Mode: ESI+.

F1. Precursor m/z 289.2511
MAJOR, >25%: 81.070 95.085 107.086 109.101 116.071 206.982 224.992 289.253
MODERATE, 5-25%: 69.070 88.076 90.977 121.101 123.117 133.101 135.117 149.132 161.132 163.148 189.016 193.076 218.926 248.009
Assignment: Ion formula C20H33O+; adduct and structure open. RT 6.4 min.

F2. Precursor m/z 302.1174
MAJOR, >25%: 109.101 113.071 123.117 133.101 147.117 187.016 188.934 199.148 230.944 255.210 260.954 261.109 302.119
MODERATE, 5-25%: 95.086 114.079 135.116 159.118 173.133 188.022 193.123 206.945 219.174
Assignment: Small ions: 147.117 C11H15+, 135.116 C10H15+, 133.101 C10H13+, 123.117 C9H15+, 113.071 C5H9N2O+, 109.101 C8H13+, 95.086 C7H11+. No formula scored well. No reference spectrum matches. RT 6.6 min.

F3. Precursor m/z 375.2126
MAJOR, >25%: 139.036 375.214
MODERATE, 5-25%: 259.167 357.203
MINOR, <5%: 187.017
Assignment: Tentatively the lipid FA 20:4;O3 (C20H32O5, [M+Na]+). (p = 0.57). RT 6.0 min.
Peak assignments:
- 375.214: C20H32NaO5+ (precursor)
- 357.203: C20H30NaO4+ (H2O lost)
- 259.167: C15H24NaO2+ (C5H8O3 lost)
- 139.036: C5H8NaO3+

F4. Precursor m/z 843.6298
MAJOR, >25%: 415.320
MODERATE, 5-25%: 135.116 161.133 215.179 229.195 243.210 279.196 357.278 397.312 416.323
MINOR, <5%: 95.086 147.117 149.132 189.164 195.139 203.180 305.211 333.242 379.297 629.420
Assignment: Small ions: 161.133 C12H17+, 135.116 C10H15+. No formula scored well. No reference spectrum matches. RT 6.7 min.

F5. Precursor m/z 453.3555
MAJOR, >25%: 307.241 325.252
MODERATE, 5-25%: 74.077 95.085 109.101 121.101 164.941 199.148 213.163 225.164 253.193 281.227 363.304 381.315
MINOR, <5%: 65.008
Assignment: Ion C27H49O5+, likely [M+H]+ of C27H48O5; structure open. Much of the strong signal is not assigned to this ion. RT 5.9 min.

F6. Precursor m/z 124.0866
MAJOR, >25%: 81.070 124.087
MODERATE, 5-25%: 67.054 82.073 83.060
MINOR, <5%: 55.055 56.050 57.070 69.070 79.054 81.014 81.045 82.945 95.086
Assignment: Ion C6H10N3+, likely [M+H]+ of C6H9N3; structure open. RT 7.7 min.

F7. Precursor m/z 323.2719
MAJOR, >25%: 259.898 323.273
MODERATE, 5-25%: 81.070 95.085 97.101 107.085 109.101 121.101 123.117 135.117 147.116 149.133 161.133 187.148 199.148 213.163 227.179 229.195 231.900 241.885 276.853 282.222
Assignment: Ion formula C24H35+; adduct and structure open. A better scan would help confirm this. (p = 0.92). RT 7.7 min.
Peak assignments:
- 323.273: C24H35+ (precursor)
- 229.195: C17H25+ (C7H10 lost)
- 227.179: C17H23+ (C7H12 lost)
- 213.163: C16H21+ (C8H14 lost)
- 199.148: C15H19+ (C9H16 lost)
- 187.148: C14H19+ (C10H16 lost)
- 161.133: C12H17+ (C12H18 lost)
- 149.133: C11H17+ (C13H18 lost)
- 147.116: C11H15+ (C13H20 lost)
- 135.117: C10H15+ (C14H20 lost)
- 123.117: C9H15+
- 121.101: C9H13+
- 109.101: C8H13+
- 107.085: C8H11+
- 97.101: C7H13+
- 95.085: C7H11+
- 81.070: C6H9+

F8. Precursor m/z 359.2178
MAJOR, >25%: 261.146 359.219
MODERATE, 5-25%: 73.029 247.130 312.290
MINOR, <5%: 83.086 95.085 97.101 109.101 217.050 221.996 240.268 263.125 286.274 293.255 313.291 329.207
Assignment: Ion formula probably C20H32NaO4+. (p = 0.75). RT 6.4 min.
Peak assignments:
- 359.219: C20H32NaO4+ (precursor)
- 263.125: C13H20NaO4+ (C7H12 lost)
- 261.146: C14H22NaO3+ (C6H10O lost)
- 247.130: C13H20NaO3+ (C7H12O lost)
- 109.101: C8H13+
- 97.101: C7H13+
- 95.085: C7H11+
- 83.086: C6H11+
- 73.029: C3H5O2+

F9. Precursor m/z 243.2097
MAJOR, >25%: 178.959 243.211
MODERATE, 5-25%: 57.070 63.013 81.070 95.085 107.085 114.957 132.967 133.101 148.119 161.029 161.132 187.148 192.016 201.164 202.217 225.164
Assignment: Ion formula C18H27+; adduct and structure open. A better scan would help confirm this. RT 6.7 min.

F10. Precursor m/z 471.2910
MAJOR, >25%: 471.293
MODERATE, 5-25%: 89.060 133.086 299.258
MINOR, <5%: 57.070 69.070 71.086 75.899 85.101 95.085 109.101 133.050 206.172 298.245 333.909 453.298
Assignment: Small ions: 133.086 C6H13O3+, 109.101 C8H13+, 95.085 C7H11+, 89.060 C4H9O2+, 85.101 C6H13+, 71.086 C5H11+, 69.070 C5H9+, 57.070 C4H9+. Candidate ion formulas, none certain: C23H44NaO8+ (score 0.45, explains 74%). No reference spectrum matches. RT 7.0 min.

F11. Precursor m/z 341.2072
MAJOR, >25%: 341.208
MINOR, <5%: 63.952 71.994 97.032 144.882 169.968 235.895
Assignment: Ion formula probably C20H30NaO3+. A better scan would help confirm this. RT 7.9 min.

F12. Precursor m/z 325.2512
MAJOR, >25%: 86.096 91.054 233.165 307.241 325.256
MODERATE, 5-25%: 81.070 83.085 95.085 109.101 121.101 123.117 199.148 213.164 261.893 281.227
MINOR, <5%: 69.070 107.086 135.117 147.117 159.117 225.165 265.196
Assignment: Neutral losses: H2O to 307.241. Small ions: 123.117 C9H15+, 121.101 C9H13+, 109.101 C8H13+, 95.085 C7H11+, 91.054 C7H7+, 86.096 C5H12N+, 83.085 C6H11+, 81.070 C6H9+. No formula scored well. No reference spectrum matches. RT 5.9 min.

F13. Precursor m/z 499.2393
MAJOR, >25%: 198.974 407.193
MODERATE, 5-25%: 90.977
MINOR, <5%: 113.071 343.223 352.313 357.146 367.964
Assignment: Candidate ion formulas, none certain: C25H36N2NaO7+ (score 0.12, explains 81%). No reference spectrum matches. RT 7.9 min.

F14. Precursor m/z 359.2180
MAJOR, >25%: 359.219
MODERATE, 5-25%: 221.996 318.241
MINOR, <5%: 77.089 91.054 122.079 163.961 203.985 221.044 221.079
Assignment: Ion formula probably C20H32NaO4+. RT 7.0 min.

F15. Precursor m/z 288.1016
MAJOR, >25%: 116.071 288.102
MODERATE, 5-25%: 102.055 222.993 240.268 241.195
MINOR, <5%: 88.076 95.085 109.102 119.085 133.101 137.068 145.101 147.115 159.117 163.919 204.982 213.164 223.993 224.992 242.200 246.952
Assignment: Small ions: 145.101 C11H13+, 133.101 C10H13+, 119.085 C9H11+, 116.071 C5H10NO2+, 109.102 C8H13+, 102.055 C4H8NO2+, 95.085 C7H11+, 88.076 C4H10NO+. No formula scored well. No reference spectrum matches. RT 6.1 min.

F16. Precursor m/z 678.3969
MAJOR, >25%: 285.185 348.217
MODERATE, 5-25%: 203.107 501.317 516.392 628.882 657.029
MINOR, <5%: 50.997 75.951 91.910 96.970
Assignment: Ion formula probably C40H56NO8+. This ion alone may not settle the call. (p = 0.68). RT 5.9 min.
Peak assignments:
- 348.217: C20H30NO4+
- 285.185: C19H25O2+
- 203.107: C13H15O2+

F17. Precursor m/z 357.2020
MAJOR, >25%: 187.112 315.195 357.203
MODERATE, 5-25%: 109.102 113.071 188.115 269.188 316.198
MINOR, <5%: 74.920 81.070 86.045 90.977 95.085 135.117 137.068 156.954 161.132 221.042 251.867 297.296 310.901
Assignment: Ion formula probably C20H30NaO4+. A better scan would help confirm this. (p = 0.71). RT 6.9 min.
Peak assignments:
- 357.203: C20H30NaO4+ (precursor)
- 315.195: C20H27O3+ (H3NaO lost)
- 269.188: C17H26NaO+ (C3H4O3 lost)
- 187.112: C13H15O+ (C7H15NaO3 lost)
- 161.132: C12H17+ (C8H13NaO4 lost)
- 135.117: C10H15+
- 109.102: C8H13+
- 95.085: C7H11+
- 81.070: C6H9+

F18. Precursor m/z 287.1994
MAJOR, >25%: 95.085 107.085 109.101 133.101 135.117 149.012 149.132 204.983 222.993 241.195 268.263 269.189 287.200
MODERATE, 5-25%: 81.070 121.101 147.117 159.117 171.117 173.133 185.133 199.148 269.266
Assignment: Ion formula C19H27O2+; adduct and structure open. (p = 1.00). RT 5.7 min.
Peak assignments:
- 287.200: C19H27O2+ (precursor)
- 269.189: C19H25O+ (H2O lost)
- 241.195: C18H25+ (CH2O2 lost)
- 199.148: C15H19+ (C4H8O2 lost)
- 185.133: C14H17+ (C5H10O2 lost)
- 173.133: C13H17+ (C6H10O2 lost)
- 171.117: C13H15+ (C6H12O2 lost)
- 159.117: C12H15+ (C7H12O2 lost)
- 149.132: C11H17+ (C8H10O2 lost)
- 147.117: C11H15+ (C8H12O2 lost)
- 135.117: C10H15+ (C9H12O2 lost)
- 133.101: C10H13+ (C9H14O2 lost)
- 121.101: C9H13+ (C10H14O2 lost)
- 109.101: C8H13+ (C11H14O2 lost)
- 107.085: C8H11+ (C11H16O2 lost)
- 95.085: C7H11+ (C12H16O2 lost)
- 81.070: C6H9+

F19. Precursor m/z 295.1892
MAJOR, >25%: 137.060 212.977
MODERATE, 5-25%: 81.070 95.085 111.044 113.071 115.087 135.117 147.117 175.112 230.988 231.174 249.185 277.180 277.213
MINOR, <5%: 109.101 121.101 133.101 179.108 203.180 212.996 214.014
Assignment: Ion C17H27O4+, likely [M+H]+ of C17H26O4; structure open. (p = 0.83). RT 6.5 min.
Peak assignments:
- 277.180: C17H25O3+ (H2O lost)
- 249.185: C16H25O2+ (CH2O2 lost)
- 231.174: C16H23O+ (CH2O2 + H2O lost)
- 203.180: C15H23+ (C2H4O4 lost)
- 175.112: C12H15O+ (C5H12O3 lost)
- 147.117: C11H15+ (C6H12O4 lost)
- 137.060: C8H9O2+ (C9H18O2 lost)
- 135.117: C10H15+ (C7H12O4 lost)
- 121.101: C9H13+ (C8H14O4 lost)
- 111.044: C6H7O2+ (C11H20O2 lost)
- 95.085: C7H11+
- 81.070: C6H9+

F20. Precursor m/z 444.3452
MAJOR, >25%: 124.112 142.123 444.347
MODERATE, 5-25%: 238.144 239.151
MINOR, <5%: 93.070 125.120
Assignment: Ion formula probably C28H46NO3+. (p = 0.87). RT 6.1 min.
Peak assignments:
- 444.347: C28H46NO3+ (precursor)
- 239.151: C13H21NO3+•
- 238.144: C13H20NO3+
- 142.123: C8H16NO+
- 124.112: C8H14N+
- 93.070: C7H9+

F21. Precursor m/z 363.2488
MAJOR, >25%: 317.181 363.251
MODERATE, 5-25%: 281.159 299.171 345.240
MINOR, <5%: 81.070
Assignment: Ion formula C20H36NaO4+; adduct and structure open. This ion alone may not settle the call. RT 5.8 min.

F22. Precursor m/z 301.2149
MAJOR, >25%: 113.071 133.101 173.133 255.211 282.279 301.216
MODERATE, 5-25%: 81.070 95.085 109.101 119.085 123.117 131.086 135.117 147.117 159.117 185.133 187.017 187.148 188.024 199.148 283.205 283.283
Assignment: Ion formula C20H29O2+; adduct and structure open. (p = 1.00). RT 6.0 min.
Peak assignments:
- 301.216: C20H29O2+ (precursor)
- 283.205: C20H27O+ (H2O lost)
- 255.211: C19H27+ (CH2O2 lost)
- 199.148: C15H19+ (C5H10O2 lost)
- 187.148: C14H19+ (C6H10O2 lost)
- 185.133: C14H17+ (C6H12O2 lost)
- 173.133: C13H17+ (C7H12O2 lost)
- 159.117: C12H15+ (C8H14O2 lost)
- 147.117: C11H15+ (C9H14O2 lost)
- 135.117: C10H15+ (C10H14O2 lost)
- 133.101: C10H13+ (C10H16O2 lost)
- 131.086: C10H11+ (C10H18O2 lost)
- 123.117: C9H15+ (C11H14O2 lost)
- 119.085: C9H11+ (C11H18O2 lost)
- 109.101: C8H13+ (C12H16O2 lost)
- 95.085: C7H11+
- 81.070: C6H9+

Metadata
Organism or sample type: Mandrillus sphinx
Acquired on: Q Exactive
Method: LC-MS/MS, Q Exactive, DDA
Extract: 50% methanol
Material: feces
Data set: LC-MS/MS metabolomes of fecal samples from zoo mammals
